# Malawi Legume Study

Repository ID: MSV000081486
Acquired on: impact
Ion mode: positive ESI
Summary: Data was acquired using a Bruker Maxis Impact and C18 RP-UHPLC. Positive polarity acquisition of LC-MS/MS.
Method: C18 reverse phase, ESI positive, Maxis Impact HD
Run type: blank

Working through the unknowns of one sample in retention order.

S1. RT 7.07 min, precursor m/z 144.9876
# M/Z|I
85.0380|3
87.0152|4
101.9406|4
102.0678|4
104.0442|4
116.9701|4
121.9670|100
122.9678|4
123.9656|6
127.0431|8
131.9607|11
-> Reads as inorganic or metal-containing ion. Estimated probability 0.80.

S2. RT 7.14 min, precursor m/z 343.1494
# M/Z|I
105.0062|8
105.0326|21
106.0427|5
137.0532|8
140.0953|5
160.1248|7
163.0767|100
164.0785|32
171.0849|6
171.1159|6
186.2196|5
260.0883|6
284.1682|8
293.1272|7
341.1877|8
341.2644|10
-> Candidate ion formulas, none certain: C15H23N2O7+ (70% of fragment height).

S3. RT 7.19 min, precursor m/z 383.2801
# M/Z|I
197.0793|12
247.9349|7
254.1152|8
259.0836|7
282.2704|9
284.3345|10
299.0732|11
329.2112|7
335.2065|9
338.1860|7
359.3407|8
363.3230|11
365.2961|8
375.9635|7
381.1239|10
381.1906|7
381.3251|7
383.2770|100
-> Best ion formula, uncertain: C22H39O5+. A better scan would help confirm this.

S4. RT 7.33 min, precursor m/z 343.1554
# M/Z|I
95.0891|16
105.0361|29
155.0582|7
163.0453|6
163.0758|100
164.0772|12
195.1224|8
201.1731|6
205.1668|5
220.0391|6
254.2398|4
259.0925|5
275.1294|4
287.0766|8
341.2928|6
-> [M+H]+ of C20H22O5; best candidate, uncertain: Di(propylene glycol) dibenzoate, CC(COCC(C)OC(=O)c1ccccc1)OC(=O)c1ccccc1. A better scan would help confirm this. Estimated probability 0.66.
Annotated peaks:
- 163.0758 = C10H11O2+
- 275.1294 = C16H19O4+
Candidates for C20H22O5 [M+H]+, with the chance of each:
- Di(propylene glycol) dibenzoate, CC(COCC(C)OC(=O)c1ccccc1)OC(=O)c1ccccc1 (0.66)
- something else (0.34)

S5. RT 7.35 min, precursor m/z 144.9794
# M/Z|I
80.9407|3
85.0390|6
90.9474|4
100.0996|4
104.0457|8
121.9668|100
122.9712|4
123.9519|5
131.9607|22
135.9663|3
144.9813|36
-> Reads as inorganic or metal-containing ion. Estimated probability 0.80.

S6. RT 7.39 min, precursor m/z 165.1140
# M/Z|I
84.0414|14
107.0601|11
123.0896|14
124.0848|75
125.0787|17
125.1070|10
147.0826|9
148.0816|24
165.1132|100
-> Small ions: 107.0601 C6H7N2+.

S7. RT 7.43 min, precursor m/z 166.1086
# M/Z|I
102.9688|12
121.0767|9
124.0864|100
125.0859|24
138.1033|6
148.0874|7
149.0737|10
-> Best ion formula, uncertain: C7H12N5+. This spectrum alone may not be enough to confirm it. Estimated probability 0.54.
Annotated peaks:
- 124.0864 = C6H10N3+
Candidates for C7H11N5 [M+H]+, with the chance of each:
- 2-(4,6-dimethylpyrimidin-2-yl)guanidine, Cc1cc(C)nc(N=C(N)N)n1 (0.10)
- 2-(2,6-dimethylpyrimidin-4-yl)guanidine, Cc1cc(N=C(N)N)nc(C)n1 (0.03)
- something else (0.87)

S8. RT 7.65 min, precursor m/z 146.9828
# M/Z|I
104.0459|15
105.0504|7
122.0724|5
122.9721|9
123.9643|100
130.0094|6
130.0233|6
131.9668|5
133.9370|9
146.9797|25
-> Reads as inorganic or metal-containing ion. Estimated probability 0.80.

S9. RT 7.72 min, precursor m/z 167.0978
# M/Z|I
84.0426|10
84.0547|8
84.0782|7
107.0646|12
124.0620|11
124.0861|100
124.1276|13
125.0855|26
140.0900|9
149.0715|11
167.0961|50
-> Best ion formula, uncertain: C6H13N3NaO+. The selected precursor is its M+1 isotope peak.

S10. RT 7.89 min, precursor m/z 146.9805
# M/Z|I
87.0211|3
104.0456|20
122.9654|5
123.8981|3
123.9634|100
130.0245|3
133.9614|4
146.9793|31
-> Reads as inorganic or metal-containing ion. Estimated probability 0.80.

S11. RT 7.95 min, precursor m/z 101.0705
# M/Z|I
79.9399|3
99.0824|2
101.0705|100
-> Best ion formula, uncertain: C4H9N2O+. A better scan would help confirm this.

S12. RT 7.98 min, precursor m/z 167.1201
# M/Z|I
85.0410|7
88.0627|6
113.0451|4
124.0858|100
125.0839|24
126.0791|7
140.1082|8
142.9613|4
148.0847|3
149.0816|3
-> Small ions: 140.1082 C8H14NO+, 85.0410 C3H5N2O+.

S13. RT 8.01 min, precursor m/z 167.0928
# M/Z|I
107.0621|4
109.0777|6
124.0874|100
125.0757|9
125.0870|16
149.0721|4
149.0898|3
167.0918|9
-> Best ion formula, uncertain: C7H11N4O+. A better scan would help confirm this. Estimated probability 0.55.
Annotated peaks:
- 124.0874 = C6H10N3+
- 167.0918 = C7H11N4O+ (precursor)
Candidates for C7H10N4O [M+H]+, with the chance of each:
- (2,6-dimethylpyrimidin-4-yl)urea, Cc1cc(NC(N)=O)nc(C)n1 (0.14)
- something else (0.86)

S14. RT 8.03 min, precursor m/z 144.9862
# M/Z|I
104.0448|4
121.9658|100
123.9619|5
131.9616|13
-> Best ion formula, uncertain: C5H2N2NaS+. Some main peaks are unassigned, so the spectrum may be mixed.

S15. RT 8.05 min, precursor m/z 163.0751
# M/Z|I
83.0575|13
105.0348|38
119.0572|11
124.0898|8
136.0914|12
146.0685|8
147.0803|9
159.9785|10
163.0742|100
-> Best ion formula, uncertain: C10H11O2+.

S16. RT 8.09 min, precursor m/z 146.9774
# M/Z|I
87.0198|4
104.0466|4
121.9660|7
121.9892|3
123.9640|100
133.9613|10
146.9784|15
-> Reads as inorganic or metal-containing ion. Estimated probability 0.80.

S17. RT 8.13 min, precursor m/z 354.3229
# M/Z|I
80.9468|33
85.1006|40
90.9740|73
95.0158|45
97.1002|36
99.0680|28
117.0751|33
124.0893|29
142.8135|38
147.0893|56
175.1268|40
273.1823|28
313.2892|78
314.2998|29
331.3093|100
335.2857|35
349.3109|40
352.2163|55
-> Small ions: 97.1002 C7H13+, 85.1006 C6H13+.

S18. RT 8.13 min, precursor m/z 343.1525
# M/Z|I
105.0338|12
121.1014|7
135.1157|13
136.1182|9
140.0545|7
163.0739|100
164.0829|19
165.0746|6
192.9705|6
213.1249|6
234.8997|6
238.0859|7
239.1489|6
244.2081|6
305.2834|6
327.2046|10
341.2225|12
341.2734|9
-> Best ion formula, uncertain: C20H23O5+.

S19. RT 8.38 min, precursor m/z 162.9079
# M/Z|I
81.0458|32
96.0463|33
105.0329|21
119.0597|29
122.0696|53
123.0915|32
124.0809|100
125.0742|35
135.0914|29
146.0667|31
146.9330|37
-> Unknown.

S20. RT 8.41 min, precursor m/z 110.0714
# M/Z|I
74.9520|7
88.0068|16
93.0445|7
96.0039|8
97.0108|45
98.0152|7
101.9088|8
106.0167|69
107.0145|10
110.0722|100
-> Best ion formula, uncertain: C5H8N3+. A better scan would help confirm this.

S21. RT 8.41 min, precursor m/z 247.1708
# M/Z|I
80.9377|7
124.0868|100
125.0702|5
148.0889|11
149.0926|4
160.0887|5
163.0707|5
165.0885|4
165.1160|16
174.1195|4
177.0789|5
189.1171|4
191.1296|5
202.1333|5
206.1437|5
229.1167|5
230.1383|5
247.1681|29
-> Best ion formula, uncertain: C16H23O2+.

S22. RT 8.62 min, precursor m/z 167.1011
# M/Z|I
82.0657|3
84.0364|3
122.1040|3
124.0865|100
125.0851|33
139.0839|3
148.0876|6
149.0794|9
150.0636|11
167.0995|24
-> Likely formula C8H11N3O ([M+H]+, ion C8H12N3O+). The selected precursor is its M+1 isotope peak. Estimated probability 0.93.

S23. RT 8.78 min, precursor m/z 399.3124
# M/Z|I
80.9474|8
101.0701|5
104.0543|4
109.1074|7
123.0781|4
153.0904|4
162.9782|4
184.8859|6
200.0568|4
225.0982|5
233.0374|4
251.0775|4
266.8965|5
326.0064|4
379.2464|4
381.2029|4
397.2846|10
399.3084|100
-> Small ions: 101.0701 C4H9N2O+.

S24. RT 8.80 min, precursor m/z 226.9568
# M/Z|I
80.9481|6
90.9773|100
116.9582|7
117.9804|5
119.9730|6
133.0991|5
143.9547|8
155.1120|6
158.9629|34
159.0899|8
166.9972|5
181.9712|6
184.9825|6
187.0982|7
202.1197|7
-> Reads as inorganic or metal-containing ion. Estimated probability 0.80.

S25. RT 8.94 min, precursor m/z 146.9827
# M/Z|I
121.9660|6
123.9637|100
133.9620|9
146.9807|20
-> Reads as inorganic or metal-containing ion. Estimated probability 0.80.
